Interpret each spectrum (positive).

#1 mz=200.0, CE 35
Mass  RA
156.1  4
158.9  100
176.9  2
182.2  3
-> Reads as inorganic or metal-containing ion. (p = 0.65). Observed at 29.8 min.

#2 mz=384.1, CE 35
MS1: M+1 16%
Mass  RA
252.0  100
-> [M+H]+ of C14H17N5O8; a weak lead is S-N6-succinyladenosine, O=C(O)CC(Nc1ncnc2c1ncn2C1OC(CO)C(O)C1O)C(=O)O or something close to it. A better scan would help confirm this. (p = 0.67). Observed at 28.0 min.
Ranked candidates for C14H17N5O8 [M+H]+: S-N6-succinyladenosine, O=C(O)CC(Nc1ncnc2c1ncn2C1OC(CO)C(O)C1O)C(=O)O (0.24); none of these (0.76)

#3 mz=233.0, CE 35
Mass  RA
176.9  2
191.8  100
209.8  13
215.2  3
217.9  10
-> Reads as inorganic or metal-containing ion. (p = 0.80). Observed at 25.9 min.

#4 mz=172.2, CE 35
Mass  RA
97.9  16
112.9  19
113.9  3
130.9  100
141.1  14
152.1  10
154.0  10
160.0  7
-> Ion formula probably C10H22NO+. The spectrum may be mixed. Observed at 19.4 min.

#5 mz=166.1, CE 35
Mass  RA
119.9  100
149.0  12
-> Ion formula probably C9H12NO2+. A better scan would help confirm this. The spectrum may be mixed. Observed at 24.8 min.

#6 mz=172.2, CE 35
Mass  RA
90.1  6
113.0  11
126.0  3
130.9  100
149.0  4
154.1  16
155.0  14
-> Ion formula probably C10H22NO+. The spectrum may be mixed. Observed at 18.0 min.

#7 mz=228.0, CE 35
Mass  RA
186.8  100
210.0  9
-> Reads as inorganic or metal-containing ion. (p = 0.65). Observed at 16.2 min.

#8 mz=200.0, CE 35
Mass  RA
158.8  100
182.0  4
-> Reads as inorganic or metal-containing ion. (p = 0.65). Observed at 28.2 min.

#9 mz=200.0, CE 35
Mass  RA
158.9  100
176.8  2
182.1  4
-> Reads as inorganic or metal-containing ion. (p = 0.65). Observed at 29.3 min.

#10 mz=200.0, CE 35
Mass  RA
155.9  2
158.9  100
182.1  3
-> Reads as inorganic or metal-containing ion. (p = 0.65). Observed at 29.7 min.

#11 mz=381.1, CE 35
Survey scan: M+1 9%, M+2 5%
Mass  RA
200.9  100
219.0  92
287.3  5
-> Reads as inorganic or metal-containing ion. (p = 0.80). Observed at 12.2 min.

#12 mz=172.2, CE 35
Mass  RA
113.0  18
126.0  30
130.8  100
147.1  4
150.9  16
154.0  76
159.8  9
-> Ion formula probably C10H22NO+. The spectrum may be mixed. Observed at 18.3 min.

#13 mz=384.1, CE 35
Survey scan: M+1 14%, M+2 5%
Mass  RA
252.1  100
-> [M+H]+ of C14H17N5O8; a weak lead is S-N6-succinyladenosine, O=C(O)CC(Nc1ncnc2c1ncn2C1OC(CO)C(O)C1O)C(=O)O or something close to it. A better scan would help confirm this. (p = 0.67). Observed at 28.1 min.
Ranked candidates for C14H17N5O8 [M+H]+: S-N6-succinyladenosine, O=C(O)CC(Nc1ncnc2c1ncn2C1OC(CO)C(O)C1O)C(=O)O (0.24); none of these (0.76)

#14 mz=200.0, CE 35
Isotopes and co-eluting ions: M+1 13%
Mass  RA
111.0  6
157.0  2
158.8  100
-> Reads as inorganic or metal-containing ion. (p = 0.65). Observed at 18.4 min.

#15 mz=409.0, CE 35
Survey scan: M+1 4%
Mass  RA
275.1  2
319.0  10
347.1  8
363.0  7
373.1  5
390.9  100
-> Reads as inorganic or metal-containing ion. (p = 0.80). Observed at 13.5 min.

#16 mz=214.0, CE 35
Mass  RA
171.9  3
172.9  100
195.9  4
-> Reads as inorganic or metal-containing ion. (p = 0.65) The spectrum may be mixed. Observed at 14.9 min.

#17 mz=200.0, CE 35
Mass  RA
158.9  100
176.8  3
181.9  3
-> Reads as inorganic or metal-containing ion. (p = 0.65). Observed at 16.2 min.

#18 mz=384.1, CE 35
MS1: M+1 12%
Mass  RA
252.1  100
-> Ion formula probably C14H18N5O8+. A better scan would help confirm this. Observed at 28.1 min.

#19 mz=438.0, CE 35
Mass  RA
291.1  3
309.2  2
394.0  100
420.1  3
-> Reads as inorganic or metal-containing ion. (p = 0.65). Observed at 13.5 min.

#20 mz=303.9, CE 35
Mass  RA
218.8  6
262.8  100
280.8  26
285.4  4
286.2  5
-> Reads as inorganic or metal-containing ion. (p = 0.65) The spectrum may be mixed. Observed at 22.1 min.

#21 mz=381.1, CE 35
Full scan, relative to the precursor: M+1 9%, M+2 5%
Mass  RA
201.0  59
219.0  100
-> Reads as inorganic or metal-containing ion. A better scan would help confirm this. (p = 0.78). Observed at 12.2 min.

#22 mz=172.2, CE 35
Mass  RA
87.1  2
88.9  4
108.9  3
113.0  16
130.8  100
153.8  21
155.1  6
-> Ion formula probably C10H22NO+. The spectrum may be mixed. Observed at 16.1 min.

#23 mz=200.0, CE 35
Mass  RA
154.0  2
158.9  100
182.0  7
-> Reads as inorganic or metal-containing ion. (p = 0.65). Observed at 24.6 min.

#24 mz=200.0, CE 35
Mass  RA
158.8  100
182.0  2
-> Reads as inorganic or metal-containing ion. (p = 0.65). Observed at 23.5 min.

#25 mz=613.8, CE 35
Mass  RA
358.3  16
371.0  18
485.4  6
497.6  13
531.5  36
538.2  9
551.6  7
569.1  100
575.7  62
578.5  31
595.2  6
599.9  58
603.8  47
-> Reads as inorganic or metal-containing ion. (p = 0.65) The spectrum may be mixed. Observed at 26.8 min.

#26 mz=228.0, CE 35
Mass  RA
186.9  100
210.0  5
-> Reads as inorganic or metal-containing ion. (p = 0.65). Observed at 29.3 min.

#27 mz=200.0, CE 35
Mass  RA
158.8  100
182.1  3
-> Reads as inorganic or metal-containing ion. (p = 0.65). Observed at 24.6 min.

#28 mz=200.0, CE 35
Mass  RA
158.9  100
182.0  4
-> Reads as inorganic or metal-containing ion. (p = 0.65). Observed at 26.9 min.

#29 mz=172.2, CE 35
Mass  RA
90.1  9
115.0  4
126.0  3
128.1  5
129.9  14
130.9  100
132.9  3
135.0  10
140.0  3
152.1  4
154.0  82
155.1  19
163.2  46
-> Ion formula probably C10H22NO+. The spectrum may be mixed. Observed at 20.6 min.

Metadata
Listed for the study as a whole: food metagenome, blank sample
Acquired on: LTQ-FT (Thermo Fisher Scientific)
Sample: organism: food metagenome; food: Tofu
Title: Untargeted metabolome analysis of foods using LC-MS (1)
